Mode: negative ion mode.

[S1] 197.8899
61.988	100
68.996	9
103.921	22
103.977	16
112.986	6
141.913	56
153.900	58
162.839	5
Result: Likely inorganic or metal-containing ion. Elutes at 6.1 min. CE 57.

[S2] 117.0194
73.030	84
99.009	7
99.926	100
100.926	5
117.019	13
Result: Likely Succinic acid, O=C(O)CCC(=O)O (C4H6O4, [M-H]-). Elutes at 11.2 min. CE 57.

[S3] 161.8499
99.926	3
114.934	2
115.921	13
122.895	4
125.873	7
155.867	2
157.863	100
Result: Likely inorganic or metal-containing ion. Elutes at 6.7 min. CE 57.

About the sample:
Study organism: Eggerthella lenta
Mass spectrometer: Thermo Q Exactive HF hybrid Orbitrap
Sample metadata: arg group: HR; sample: HR_c_TP4i_2; material: Bacterial culture supernatant; strain: c; chromatography: HILIC; ACQUITY UPLC BEH Amide (150 x 2.1mm,1.7um)
Project: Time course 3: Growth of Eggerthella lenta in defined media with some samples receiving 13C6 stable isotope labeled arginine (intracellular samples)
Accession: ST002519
